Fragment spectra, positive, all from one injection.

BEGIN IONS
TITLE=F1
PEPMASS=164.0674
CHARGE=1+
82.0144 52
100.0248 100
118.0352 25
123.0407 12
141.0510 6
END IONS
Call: Probably not a sample metabolite as such: magnesium adduct ion, MgC6H10N3O+. (p = 0.56). Eluted at 561 s.

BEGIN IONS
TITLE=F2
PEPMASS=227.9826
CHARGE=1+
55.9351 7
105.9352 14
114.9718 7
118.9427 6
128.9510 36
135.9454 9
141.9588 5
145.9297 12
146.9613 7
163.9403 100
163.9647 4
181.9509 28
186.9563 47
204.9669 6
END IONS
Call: Likely inorganic or metal-containing ion. (p = 0.80). Eluted at 562 s.

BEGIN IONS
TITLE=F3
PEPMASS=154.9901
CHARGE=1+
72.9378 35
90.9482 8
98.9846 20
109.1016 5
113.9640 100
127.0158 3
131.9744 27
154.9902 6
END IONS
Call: Likely inorganic or metal-containing ion. (p = 0.80). Eluted at 563 s.

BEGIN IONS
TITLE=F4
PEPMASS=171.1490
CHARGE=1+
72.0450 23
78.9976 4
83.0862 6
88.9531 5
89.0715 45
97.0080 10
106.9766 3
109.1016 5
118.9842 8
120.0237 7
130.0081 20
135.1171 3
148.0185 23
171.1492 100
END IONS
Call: Assigned ions: 109.1016 C8H13+, 89.0715 C3H9N2O+, 83.0862 C6H11+, 72.0450 C3H6NO+. [M+H]+ of C9H18N2O; best candidate, uncertain: 3-Cyclohexyl-1,1-dimethylurea, CN(C)C(=O)NC1CCCCC1. (p = 0.54). Eluted at 563 s.
Ranked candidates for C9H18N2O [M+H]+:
- 3-Cyclohexyl-1,1-dimethylurea, CN(C)C(=O)NC1CCCCC1, p=0.54
- none of these, p=0.46

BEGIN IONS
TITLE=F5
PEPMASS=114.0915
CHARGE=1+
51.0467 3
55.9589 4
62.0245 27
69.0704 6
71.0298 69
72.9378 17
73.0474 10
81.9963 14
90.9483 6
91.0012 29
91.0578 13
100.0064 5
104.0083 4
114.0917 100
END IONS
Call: Best ion formula, uncertain: C6H12NO+. This spectrum alone may not be enough to confirm it. Much of the strong signal is not assigned to this ion. Eluted at 563 s.

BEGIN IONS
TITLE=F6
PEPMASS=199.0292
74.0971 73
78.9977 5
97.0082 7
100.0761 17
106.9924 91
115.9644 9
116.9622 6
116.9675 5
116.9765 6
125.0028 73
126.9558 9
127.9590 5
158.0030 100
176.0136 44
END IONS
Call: No annotation. Eluted at 564 s.

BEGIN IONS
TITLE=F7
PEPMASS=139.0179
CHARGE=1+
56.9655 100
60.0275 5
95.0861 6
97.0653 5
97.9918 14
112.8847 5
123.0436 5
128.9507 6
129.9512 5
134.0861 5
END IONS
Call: Probably not a sample metabolite as such: calcium adduct ion, CaC4H7N2O+. (p = 0.92). Eluted at 564 s.

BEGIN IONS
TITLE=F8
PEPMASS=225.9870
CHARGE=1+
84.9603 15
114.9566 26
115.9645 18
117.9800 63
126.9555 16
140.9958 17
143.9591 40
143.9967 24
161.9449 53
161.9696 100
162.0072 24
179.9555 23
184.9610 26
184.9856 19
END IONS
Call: Likely inorganic or metal-containing ion. (p = 0.80). Eluted at 564 s.

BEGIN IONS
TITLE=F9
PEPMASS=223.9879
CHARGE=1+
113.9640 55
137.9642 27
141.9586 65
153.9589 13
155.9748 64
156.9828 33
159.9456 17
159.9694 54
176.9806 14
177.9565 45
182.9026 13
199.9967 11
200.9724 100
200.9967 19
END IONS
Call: Likely inorganic or metal-containing ion. (p = 0.80). Eluted at 565 s.

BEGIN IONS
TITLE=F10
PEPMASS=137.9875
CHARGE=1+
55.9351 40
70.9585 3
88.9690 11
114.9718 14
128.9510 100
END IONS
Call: Likely inorganic or metal-containing ion. (p = 0.80). Eluted at 567 s.

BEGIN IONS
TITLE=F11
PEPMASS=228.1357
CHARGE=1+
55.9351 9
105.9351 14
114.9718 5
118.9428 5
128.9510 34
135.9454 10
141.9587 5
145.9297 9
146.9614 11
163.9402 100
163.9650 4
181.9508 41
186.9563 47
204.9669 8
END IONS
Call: Best ion formula, uncertain: C8H23NO4P+. This spectrum alone may not be enough to confirm it. Much of the strong signal is not assigned to this ion. Eluted at 567 s.

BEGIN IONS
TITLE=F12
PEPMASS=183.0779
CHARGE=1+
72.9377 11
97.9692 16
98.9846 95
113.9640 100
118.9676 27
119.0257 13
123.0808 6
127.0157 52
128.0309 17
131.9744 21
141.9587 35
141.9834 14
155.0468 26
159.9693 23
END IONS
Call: Best ion formula, uncertain: C6H16O4P+. This scan alone may not settle the call. Much of the strong signal is not assigned to this ion. Eluted at 570 s.

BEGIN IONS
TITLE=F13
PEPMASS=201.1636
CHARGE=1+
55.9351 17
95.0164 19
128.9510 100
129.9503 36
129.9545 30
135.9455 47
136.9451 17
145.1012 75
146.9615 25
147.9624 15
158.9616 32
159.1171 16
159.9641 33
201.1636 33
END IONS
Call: Likely inorganic or metal-containing ion. (p = 0.80). Eluted at 570 s.

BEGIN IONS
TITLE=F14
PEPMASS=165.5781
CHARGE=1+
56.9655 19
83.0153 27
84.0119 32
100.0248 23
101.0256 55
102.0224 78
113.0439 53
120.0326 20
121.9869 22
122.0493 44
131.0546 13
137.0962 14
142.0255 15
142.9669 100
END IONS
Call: Not annotated. Eluted at 572 s.

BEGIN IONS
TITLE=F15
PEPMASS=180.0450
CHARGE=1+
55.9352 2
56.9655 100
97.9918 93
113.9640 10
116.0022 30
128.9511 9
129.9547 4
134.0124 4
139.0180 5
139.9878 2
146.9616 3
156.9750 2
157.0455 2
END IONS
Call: Probably not a sample metabolite as such: calcium adduct ion, CaC6H10N3O+. (p = 0.94). Eluted at 573 s.

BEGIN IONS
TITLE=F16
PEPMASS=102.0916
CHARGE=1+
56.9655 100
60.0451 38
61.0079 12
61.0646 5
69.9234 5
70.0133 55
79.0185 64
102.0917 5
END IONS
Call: Best ion formula, uncertain: C5H12NO+. This ion alone may not settle the call. Much of the strong signal is not assigned to this ion. Eluted at 574 s.

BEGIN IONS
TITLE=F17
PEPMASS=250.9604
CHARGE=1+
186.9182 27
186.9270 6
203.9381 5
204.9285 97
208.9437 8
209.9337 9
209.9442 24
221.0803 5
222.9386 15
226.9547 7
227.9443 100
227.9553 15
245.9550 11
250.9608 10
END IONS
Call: Likely inorganic or metal-containing ion. (p = 0.80). Eluted at 574 s.

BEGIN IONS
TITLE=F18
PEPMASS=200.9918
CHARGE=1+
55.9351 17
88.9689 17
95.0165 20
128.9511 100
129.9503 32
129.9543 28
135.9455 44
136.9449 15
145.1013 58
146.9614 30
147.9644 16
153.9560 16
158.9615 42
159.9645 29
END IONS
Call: Likely inorganic or metal-containing ion. (p = 0.80). Eluted at 574 s.

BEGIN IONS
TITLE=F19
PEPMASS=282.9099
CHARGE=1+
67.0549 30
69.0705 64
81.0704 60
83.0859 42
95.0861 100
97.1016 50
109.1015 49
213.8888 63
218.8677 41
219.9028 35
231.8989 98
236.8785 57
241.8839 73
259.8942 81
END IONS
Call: Likely inorganic or metal-containing ion. (p = 0.80). Eluted at 575 s.

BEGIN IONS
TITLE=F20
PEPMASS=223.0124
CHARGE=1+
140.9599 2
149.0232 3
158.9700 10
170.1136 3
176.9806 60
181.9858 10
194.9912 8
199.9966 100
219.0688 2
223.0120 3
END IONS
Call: Likely metal adduct ion. (p = 0.66). Eluted at 576 s.

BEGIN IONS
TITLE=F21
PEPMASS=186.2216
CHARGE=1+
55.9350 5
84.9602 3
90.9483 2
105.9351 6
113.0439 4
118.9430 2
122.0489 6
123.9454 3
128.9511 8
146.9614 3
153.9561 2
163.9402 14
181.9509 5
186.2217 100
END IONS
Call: Best ion formula, uncertain: C12H28N+. Eluted at 576 s.

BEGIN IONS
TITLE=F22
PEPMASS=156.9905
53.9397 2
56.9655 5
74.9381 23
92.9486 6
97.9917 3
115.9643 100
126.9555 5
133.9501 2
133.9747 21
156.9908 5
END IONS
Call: Likely inorganic or metal-containing ion. (p = 0.80). Eluted at 576 s.

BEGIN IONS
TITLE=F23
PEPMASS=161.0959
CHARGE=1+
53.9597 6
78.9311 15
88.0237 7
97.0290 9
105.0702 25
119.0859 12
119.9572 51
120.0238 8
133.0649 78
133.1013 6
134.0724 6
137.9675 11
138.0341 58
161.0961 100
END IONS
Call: Best ion formula, uncertain: C11H13O+. This spectrum alone may not be enough to confirm it. Eluted at 577 s.

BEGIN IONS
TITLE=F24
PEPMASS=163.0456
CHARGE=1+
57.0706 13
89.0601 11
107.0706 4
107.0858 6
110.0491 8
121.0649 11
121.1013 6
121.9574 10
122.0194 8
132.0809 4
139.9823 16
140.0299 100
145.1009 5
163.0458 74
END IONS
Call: No confident match or formula. Eluted at 577 s.

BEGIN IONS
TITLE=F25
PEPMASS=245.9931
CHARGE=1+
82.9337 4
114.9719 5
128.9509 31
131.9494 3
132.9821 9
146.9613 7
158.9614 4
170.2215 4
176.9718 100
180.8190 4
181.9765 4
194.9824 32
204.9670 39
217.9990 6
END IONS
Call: Likely inorganic or metal-containing ion. (p = 0.80). Eluted at 578 s.

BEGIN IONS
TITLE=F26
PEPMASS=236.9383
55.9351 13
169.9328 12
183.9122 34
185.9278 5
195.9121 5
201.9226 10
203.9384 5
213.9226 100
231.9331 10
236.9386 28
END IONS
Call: Likely inorganic or metal-containing ion. (p = 0.80). Eluted at 579 s.

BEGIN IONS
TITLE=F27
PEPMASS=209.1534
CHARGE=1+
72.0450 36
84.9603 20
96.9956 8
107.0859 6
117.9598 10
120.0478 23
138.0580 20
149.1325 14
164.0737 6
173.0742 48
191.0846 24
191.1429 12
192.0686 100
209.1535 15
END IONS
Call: Best ion formula, uncertain: C13H21O2+. This spectrum alone may not be enough to confirm it. Much of the strong signal is not assigned to this ion. Eluted at 580 s.

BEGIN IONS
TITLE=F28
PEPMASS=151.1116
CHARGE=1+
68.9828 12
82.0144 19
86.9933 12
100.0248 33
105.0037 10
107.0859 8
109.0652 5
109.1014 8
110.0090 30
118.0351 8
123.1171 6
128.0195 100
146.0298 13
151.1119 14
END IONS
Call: Fragments: 123.1171 C9H15+, 109.1014 C8H13+, 109.0652 C7H9O+, 107.0859 C8H11+. Likely formula C10H14O ([M+H]+, ion C10H15O+). Much of the strong signal is not assigned to this ion. Eluted at 580 s.

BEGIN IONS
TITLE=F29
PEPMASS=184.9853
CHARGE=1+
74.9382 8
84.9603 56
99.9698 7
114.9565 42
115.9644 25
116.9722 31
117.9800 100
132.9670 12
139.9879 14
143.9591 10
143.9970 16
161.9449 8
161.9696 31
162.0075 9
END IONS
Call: Likely inorganic or metal-containing ion. (p = 0.80). Eluted at 580 s.

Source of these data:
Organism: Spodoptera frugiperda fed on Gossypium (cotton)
Acquired on: Q Exactive
Preparation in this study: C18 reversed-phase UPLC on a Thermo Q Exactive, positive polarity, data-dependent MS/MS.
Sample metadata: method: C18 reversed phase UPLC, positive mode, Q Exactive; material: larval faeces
Title: Massive Cotton pos gutcontent faeces
